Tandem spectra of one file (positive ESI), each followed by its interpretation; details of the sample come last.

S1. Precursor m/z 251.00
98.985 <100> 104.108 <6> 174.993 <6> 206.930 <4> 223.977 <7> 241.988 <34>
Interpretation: Likely inorganic or metal-containing ion. RT 2284 s.

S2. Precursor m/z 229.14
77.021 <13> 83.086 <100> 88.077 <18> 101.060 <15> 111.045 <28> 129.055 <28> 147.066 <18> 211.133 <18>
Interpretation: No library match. Formula: undetermined. RT 2312 s.

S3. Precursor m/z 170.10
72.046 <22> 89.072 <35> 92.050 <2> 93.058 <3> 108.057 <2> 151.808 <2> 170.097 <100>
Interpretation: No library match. Formula: undetermined. RT 2308 s.

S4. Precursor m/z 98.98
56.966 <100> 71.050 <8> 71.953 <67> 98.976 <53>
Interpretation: Likely inorganic or metal-containing ion. RT 2287 s.

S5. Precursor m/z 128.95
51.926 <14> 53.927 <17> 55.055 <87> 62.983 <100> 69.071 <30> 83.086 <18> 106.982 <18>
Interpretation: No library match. Formula: undetermined. RT 2291 s.

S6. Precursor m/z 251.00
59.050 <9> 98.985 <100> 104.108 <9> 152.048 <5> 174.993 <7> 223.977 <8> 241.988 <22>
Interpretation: Likely inorganic or metal-containing ion. RT 2317 s.

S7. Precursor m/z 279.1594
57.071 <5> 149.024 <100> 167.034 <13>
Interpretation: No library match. Formula: undetermined. Fragments with one fitting formula: 57.071 C4H9+. RT 2311 s.

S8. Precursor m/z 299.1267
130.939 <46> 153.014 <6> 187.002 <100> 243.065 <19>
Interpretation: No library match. Formula: undetermined. RT 2299 s.

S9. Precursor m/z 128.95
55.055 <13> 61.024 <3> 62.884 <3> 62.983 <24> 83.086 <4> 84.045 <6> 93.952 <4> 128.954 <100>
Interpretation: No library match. Formula: undetermined. RT 2281 s.

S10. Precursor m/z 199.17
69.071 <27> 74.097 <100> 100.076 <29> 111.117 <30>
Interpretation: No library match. Formula: undetermined. Fragments with one fitting formula: 111.117 C8H15+. RT 2294 s.

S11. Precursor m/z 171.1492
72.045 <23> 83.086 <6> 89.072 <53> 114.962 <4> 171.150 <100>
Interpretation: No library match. Formula: undetermined. Fragments with one fitting formula: 89.072 C3H9N2O+, 83.086 C6H11+, 72.045 C3H6NO+. RT 2315 s.

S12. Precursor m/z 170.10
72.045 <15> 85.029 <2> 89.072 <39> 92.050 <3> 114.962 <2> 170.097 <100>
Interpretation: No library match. Formula: undetermined. RT 2298 s.

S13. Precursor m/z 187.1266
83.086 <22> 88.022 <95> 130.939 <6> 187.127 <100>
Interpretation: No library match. Formula: undetermined. Fragments with one fitting formula: 83.086 C6H11+. RT 2297 s.

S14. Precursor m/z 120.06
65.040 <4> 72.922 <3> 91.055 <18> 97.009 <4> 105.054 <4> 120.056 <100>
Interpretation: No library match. Formula: undetermined. Fragments with one fitting formula: 91.055 C7H7+. Possible markers: 91.055 (benzyl or tropylium). RT 2300 s.

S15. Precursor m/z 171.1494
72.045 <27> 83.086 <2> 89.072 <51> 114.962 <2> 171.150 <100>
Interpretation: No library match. Formula: undetermined. Fragments with one fitting formula: 89.072 C3H9N2O+, 72.045 C3H6NO+. RT 2294 s.

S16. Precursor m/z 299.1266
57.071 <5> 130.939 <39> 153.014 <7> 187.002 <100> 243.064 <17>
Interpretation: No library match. Formula: undetermined. RT 2278 s.

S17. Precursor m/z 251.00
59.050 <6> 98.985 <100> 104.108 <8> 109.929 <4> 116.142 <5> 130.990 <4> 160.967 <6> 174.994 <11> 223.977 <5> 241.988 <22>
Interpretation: Likely inorganic or metal-containing ion. RT 2306 s.

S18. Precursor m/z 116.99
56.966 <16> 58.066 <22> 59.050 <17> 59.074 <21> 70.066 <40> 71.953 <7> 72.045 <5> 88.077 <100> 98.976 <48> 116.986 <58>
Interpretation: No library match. Formula: undetermined. RT 2294 s.

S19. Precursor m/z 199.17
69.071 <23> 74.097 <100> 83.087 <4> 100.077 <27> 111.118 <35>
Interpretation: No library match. Formula: undetermined. Fragments with one fitting formula: 111.118 C8H15+. RT 2317 s.

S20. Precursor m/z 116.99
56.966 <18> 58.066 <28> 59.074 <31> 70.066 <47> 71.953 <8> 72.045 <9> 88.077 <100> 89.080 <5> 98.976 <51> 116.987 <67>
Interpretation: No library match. Formula: undetermined. RT 2283 s.

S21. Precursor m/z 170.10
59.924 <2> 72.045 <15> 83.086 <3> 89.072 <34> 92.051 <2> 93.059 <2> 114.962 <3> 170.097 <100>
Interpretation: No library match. Formula: undetermined. Fragments with one fitting formula: 83.086 C6H11+. RT 2287 s.

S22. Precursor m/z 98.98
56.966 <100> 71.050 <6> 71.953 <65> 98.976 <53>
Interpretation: Likely inorganic or metal-containing ion. RT 2309 s.

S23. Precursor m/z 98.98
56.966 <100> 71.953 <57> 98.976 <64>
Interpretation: Likely inorganic or metal-containing ion. RT 2298 s.

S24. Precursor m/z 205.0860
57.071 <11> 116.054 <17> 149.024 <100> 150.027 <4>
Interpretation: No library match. Formula: undetermined. Fragments with one fitting formula: 57.071 C4H9+. RT 2315 s.

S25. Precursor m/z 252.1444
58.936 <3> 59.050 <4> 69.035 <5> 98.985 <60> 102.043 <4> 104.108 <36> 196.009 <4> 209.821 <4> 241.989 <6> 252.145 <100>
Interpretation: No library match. Formula: undetermined. Fragments with one fitting formula: 104.108 C5H14NO+, 69.035 C4H5O+. Possible markers: 104.108 (choline). RT 2290 s.

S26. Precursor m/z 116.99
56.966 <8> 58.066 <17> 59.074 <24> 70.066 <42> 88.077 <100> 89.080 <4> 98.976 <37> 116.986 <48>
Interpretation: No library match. Formula: undetermined. RT 2315 s.

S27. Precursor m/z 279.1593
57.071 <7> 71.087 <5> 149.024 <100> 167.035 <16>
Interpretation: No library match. Formula: undetermined. Fragments with one fitting formula: 71.087 C5H11+. RT 2289 s.

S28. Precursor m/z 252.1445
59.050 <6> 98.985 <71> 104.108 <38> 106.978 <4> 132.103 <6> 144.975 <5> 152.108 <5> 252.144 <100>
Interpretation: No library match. Formula: undetermined. Fragments with one fitting formula: 152.108 C9H14NO+, 132.103 C6H14NO2+, 104.108 C5H14NO+. Possible markers: 104.108 (choline). RT 2301 s.

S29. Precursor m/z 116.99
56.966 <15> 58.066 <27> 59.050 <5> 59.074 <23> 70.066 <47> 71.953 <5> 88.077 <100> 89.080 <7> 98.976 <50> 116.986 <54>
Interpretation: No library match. Formula: undetermined. RT 2304 s.

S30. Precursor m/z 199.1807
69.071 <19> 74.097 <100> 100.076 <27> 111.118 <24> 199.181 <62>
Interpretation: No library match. Formula: undetermined. Fragments with one fitting formula: 111.118 C8H15+, 100.076 C5H10NO+, 74.097 C4H12N+, 69.071 C5H9+. RT 2287 s.

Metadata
Source: Burkholderia_sp
Instrument: Q Exactive
Preparation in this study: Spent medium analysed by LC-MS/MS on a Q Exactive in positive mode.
Strain: URHA0054
Material: spent medium
Treatment: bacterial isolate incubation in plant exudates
Method: Q Exactive, positive mode, LC-MS/MS
Title: Avena isolates exudates uptake
MassIVE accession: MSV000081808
